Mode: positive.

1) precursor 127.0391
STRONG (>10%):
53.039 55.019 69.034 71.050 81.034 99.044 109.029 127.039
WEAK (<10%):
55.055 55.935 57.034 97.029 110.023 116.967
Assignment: Losses from the precursor: H2O to 109.029, CO to 99.044, CH2O2 to 81.034, C2H2O3 to 53.039. Small ions: 109.029 C6H5O2+, 99.044 C5H7O2+, 97.029 C5H5O2+, 81.034 C5H5O+, 57.034 C3H5O+, 55.055 C4H7+. No confident formula. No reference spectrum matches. Eluted at 0.4 min.

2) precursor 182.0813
STRONG (>10%):
116.967 119.049 [C8H7O+ loss of CH5NO2] 123.044 [C7H7O2+ loss of C2H5NO] 130.982 136.076 [C8H10NO+ tyrosine immonium] 144.998 154.050 [C7H8NO3+ loss of C2H4] 159.013 165.055 [C9H9O3+ loss of NH3]
WEAK (<10%):
80.946 108.045 [C6H6NO+ loss of C3H6O2] 136.040 [C7H6NO2+ loss of C2H6O] 147.044 [C9H7O2+ loss of H2O + NH3] 156.998
Assignment: [M+H]+ of C9H11NO3, probably Tyrosine, NC(Cc1ccc(O)cc1)C(=O)O. Eluted at 0.4 min.
Possible structures for C9H11NO3 [M+H]+ (probability): 0.74 Tyrosine, NC(Cc1ccc(O)cc1)C(=O)O; 0.26 not listed

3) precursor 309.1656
STRONG (>10%):
81.034 [C5H5O+] 82.066 [C5H8N+] 84.081 [C5H10N+] 97.029 [C5H5O2+] 110.060 [C6H8NO+] 128.071 [C6H10NO2+] 130.050 [C5H8NO3+] 130.086 [C6H12NO2+ (piece *CCCCC(N)C(=O)O)] 208.061 225.086 225.123 [C11H17N2O3+ loss of CH8O4] 273.108 273.144 [C12H21N2O5+ loss of 2 H2O]
WEAK (<10%):
309.167 [C12H25N2O7+ precursor]
Assignment: [M+H]+ of C12H24N2O7, probably fructosyl-lysine, NC(CCCCNCC(=O)C(O)C(O)C(O)CO)C(=O)O. Eluted at 0.3 min.
Possible structures for C12H24N2O7 [M+H]+ (probability): 0.79 fructosyl-lysine, NC(CCCCNCC(=O)C(O)C(O)C(O)CO)C(=O)O; 0.21 not listed

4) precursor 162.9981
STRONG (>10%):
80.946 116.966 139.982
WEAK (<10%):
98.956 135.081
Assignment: Reads as inorganic or metal-containing ion. Eluted at 0.2 min.

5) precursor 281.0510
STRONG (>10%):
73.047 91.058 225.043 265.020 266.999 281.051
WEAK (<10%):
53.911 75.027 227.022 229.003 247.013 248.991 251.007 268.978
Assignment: Reads as siloxane background ion. Eluted at 0.1 min.

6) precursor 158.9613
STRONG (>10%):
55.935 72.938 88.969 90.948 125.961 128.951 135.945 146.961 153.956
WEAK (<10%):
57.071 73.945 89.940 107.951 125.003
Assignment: Reads as inorganic or metal-containing ion. Eluted at 0.2 min.

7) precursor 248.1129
STRONG (>10%):
57.034 [C3H5O+] 86.061 [C4H8NO+] 86.097 [C5H12N+] 87.045 [C4H7O2+] 98.061 [C5H8NO+] 99.044 [C5H7O2+] 104.071 [C4H10NO2+] 117.055 [C5H9O3+] 230.102 [C10H16NO5+ loss of H2O] 230.139 248.113 [C10H18NO6+ precursor]
WEAK (<10%):
69.034 [C4H5O+] 98.097 [C6H12N+] 160.061 [C6H10NO4+ loss of C4H8O2]
Assignment: Ion formula C10H18NO6+; adduct and structure open. Eluted at 0.3 min.

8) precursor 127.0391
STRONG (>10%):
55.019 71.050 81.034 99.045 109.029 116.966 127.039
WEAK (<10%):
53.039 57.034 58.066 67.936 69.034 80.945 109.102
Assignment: Losses from the precursor: H2O to 109.029, CO to 99.045, CH2O2 to 81.034, C2H2O3 to 53.039. Small ions: 109.029 C6H5O2+, 99.045 C5H7O2+, 81.034 C5H5O+, 69.034 C4H5O+. No confident formula. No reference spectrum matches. Eluted at 0.2 min.

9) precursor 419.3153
STRONG (>10%):
57.071 [C4H9+] 71.086 [C5H11+] 85.102 [C6H13+] 149.023 [C8H5O3+]
WEAK (<10%):
58.038 100.069
Assignment: Likely formula C26H42O4 ([M+H]+, ion C26H43O4+). Eluted at 0.1 min.
Possible structures for C26H42O4 [M+H]+ (probability): 0.30 Diisononyl phthalate, CC(C)CCCCCCOC(=O)c1ccccc1C(=O)OCCCCCCC(C)C; 0.05 Bis(3,5,5-trimethylhexyl) phthalate, CC(CCOC(=O)c1ccccc1C(=O)OCCC(C)CC(C)(C)C)CC(C)(C)C; 0.03 bis(2,4-dimethylheptyl) benzene-1,2-dicarboxylate, CCCC(C)CC(C)COC(=O)c1ccccc1C(=O)OCC(C)CC(C)CCC; 0.62 not listed

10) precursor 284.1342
STRONG (>10%):
70.066 [C4H8N+] 97.029 [C5H5O2+] 104.071 [C4H10NO2+] 105.070 [C8H9+] 122.081 [C4H12NO3+] 128.070 [C6H10NO2+] 146.081 [C6H12NO3+] 170.081 [C8H12NO3+] 177.967 188.092 [C8H14NO4+ loss of C2H8O4] 230.102 [C10H16NO5+ loss of 3 H2O] 248.112 [C10H18NO6+ loss of 2 H2O] 266.119 269.978
Assignment: [M+H]+ of C10H21NO8; probably O=CC(NCC(O)C(O)CO)C(O)C(O)C(O)CO or a near isomer. Eluted at 0.5 min.
Possible structures for C10H21NO8 [M+H]+ (probability): 0.13 O=CC(NCC(O)C(O)CO)C(O)C(O)C(O)CO; 0.06 O=C(CNC(CO)(CO)CO)C(O)C(O)C(O)CO (in silico); 0.81 not listed

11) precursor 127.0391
STRONG (>10%):
71.050 [C4H7O+ loss of C2O2] 81.034 [C5H5O+ loss of CH2O2] 99.044 [C5H7O2+ loss of CO] 109.029 [C6H5O2+ loss of H2O] 116.967 127.039 [C6H7O3+ precursor]
WEAK (<10%):
53.039 [C4H5+ loss of C2H2O3] 55.019 [C3H3O+ loss of C3H4O2] 57.034 [C3H5O+ loss of C3H2O2] 67.936 80.946 81.071
Assignment: Ion formula C6H7O3+; adduct and structure open. Eluted at 0.1 min.

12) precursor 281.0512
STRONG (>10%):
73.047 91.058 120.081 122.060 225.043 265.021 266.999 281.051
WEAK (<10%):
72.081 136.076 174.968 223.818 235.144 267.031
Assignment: Reads as siloxane background ion. Eluted at 0.4 min.

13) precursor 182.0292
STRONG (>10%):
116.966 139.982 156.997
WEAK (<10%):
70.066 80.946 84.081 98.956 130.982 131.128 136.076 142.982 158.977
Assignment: Reads as inorganic or metal-containing ion. Eluted at 0.2 min.

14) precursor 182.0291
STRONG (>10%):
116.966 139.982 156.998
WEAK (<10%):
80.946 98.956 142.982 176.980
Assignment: Reads as inorganic or metal-containing ion. Eluted at 0.1 min.

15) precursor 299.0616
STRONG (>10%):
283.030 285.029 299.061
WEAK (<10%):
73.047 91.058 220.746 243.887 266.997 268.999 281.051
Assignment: Reads as metal adduct ion. Eluted at 0.1 min.

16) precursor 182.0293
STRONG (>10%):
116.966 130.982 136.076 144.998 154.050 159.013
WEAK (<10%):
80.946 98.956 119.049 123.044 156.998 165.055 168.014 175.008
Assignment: Reads as inorganic or metal-containing ion. This scan alone may not settle the call. Eluted at 0.5 min.

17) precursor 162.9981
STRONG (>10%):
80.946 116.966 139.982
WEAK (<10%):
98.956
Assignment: Reads as inorganic or metal-containing ion. Eluted at 0.1 min.

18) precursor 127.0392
STRONG (>10%):
55.935 71.050 [C4H7O+ loss of C2O2] 81.034 [C5H5O+ loss of CH2O2] 109.029 [C6H5O2+ loss of H2O] 116.967 127.039 [C6H7O3+ precursor]
WEAK (<10%):
53.039 [C4H5+ loss of C2H2O3] 55.019 [C3H3O+ loss of C3H4O2] 57.034 [C3H5O+ loss of C3H2O2] 69.034 [C4H5O+ loss of C2H2O2] 70.066 85.029 [C4H5O2+ loss of C2H2O] 99.045 [C5H7O2+ loss of CO] 112.972
Assignment: Ion formula C6H7O3+; adduct and structure open. Eluted at 0.5 min.

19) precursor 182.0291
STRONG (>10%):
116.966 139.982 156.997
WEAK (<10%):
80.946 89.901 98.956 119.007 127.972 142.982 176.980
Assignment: Reads as inorganic or metal-containing ion. Eluted at 0.1 min.

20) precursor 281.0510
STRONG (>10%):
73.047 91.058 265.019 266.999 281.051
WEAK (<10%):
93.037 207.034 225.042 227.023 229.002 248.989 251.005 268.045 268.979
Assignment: Reads as siloxane background ion. Eluted at 0.2 min.

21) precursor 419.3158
STRONG (>10%):
57.071 [C4H9+] 71.086 [C5H11+] 85.102 [C6H13+] 149.023 [C8H5O3+] 218.834
WEAK (<10%):
75.877 86.097 106.892 167.033 218.804 218.865 275.864 380.941
Assignment: Likely formula C26H42O4 ([M+H]+, ion C26H43O4+). Eluted at 0.5 min.
Possible structures for C26H42O4 [M+H]+ (probability): 0.30 Diisononyl phthalate, CC(C)CCCCCCOC(=O)c1ccccc1C(=O)OCCCCCCC(C)C; 0.05 Bis(3,5,5-trimethylhexyl) phthalate, CC(CCOC(=O)c1ccccc1C(=O)OCCC(C)CC(C)(C)C)CC(C)(C)C; 0.03 bis(2,4-dimethylheptyl) benzene-1,2-dicarboxylate, CCCC(C)CC(C)COC(=O)c1ccccc1C(=O)OCC(C)CC(C)CCC; 0.62 not listed

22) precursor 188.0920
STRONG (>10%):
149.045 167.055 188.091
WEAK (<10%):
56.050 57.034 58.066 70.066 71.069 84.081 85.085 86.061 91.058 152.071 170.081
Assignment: Reads as siloxane background ion. Eluted at 0.2 min.

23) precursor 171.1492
STRONG (>10%):
55.055 [C4H7+] 72.045 [C3H6NO+ loss of C6H13N] 83.086 [C6H11+ loss of C3H8N2O] 89.071 [C3H9N2O+ loss of C6H10] 100.112 [C6H14N+ loss of C3H5NO] 171.149 [C9H19N2O+ precursor]
WEAK (<10%):
102.010 117.995 154.107
Assignment: Likely formula C9H18N2O ([M+H]+, ion C9H19N2O+). Eluted at 0.2 min.
Possible structures for C9H18N2O [M+H]+ (probability): 0.28 3-Cyclohexyl-1,1-dimethylurea, CN(C)C(=O)NC1CCCCC1; 0.72 not listed

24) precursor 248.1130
STRONG (>10%):
86.061 [C4H8NO+] 87.045 [C4H7O2+] 97.029 [C5H5O2+] 98.061 [C5H8NO+] 116.071 [C5H10NO2+] 117.055 [C5H9O3+] 219.206 230.102 248.113 [C10H18NO6+ precursor]
WEAK (<10%):
57.034 [C3H5O+] 104.071 [C4H10NO2+] 160.061 [C6H10NO4+ loss of C4H8O2] 225.043 230.139
Assignment: Ion formula probably C10H18NO6+. Eluted at 0.5 min.
Possible structures for C10H17NO6 [M+H]+ (probability): 0.22 2-[(3-carboxypropylamino)methyl]-2-ethylpropanedioic acid, CCC(CNCCCC(=O)O)(C(=O)O)C(=O)O; 0.10 C=CC(=O)N(C)C1OC(CO)C(O)C(O)C1O; 0.68 not listed

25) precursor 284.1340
STRONG (>10%):
88.040 [C3H6NO2+] 98.061 [C5H8NO+] 104.071 [C4H10NO2+] 117.055 [C5H9O3+] 122.081 [C4H12NO3+] 126.055 [C6H8NO2+] 128.071 [C6H10NO2+] 146.081 [C6H12NO3+] 152.057 188.092 [C8H14NO4+ loss of C2H8O4] 230.102 248.113 [C10H18NO6+ loss of 2 H2O] 266.124 [C10H20NO7+ loss of H2O] 284.137 [C10H22NO8+ precursor]
Assignment: [M+H]+ of C10H21NO8; probably O=CC(NCC(O)C(O)CO)C(O)C(O)C(O)CO or a near isomer. Eluted at 0.4 min.
Possible structures for C10H21NO8 [M+H]+ (probability): 0.13 O=CC(NCC(O)C(O)CO)C(O)C(O)C(O)CO; 0.06 O=C(CNC(CO)(CO)CO)C(O)C(O)C(O)CO (in silico); 0.81 not listed

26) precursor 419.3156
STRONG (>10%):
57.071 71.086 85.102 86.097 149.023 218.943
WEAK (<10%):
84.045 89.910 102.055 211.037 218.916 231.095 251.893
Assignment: Small ions: 149.023 C8H5O3+, 102.055 C4H8NO2+, 86.097 C5H12N+, 85.102 C6H13+, 71.086 C5H11+. No confident formula. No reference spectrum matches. Eluted at 0.4 min.

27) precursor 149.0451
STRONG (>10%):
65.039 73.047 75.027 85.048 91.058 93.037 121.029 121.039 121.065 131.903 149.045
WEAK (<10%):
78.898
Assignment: No confident formula. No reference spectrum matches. Eluted at 0.5 min.

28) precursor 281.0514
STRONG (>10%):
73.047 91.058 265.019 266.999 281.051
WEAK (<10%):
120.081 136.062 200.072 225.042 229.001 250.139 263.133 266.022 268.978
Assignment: Reads as siloxane background ion. Eluted at 0.5 min.

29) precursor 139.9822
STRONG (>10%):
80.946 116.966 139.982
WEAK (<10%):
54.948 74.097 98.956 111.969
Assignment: Reads as inorganic or metal-containing ion. Eluted at 0.2 min.

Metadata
Listed for the study as a whole: Botrytis cinerea, Bacillus subtilis
Instrument: Q Exactive HF
Preparation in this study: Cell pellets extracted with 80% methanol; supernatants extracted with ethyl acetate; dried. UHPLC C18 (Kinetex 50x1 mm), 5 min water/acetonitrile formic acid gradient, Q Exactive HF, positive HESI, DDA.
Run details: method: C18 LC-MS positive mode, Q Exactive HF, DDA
Data set: Botrytis-Bacillus - Interaction
Accession: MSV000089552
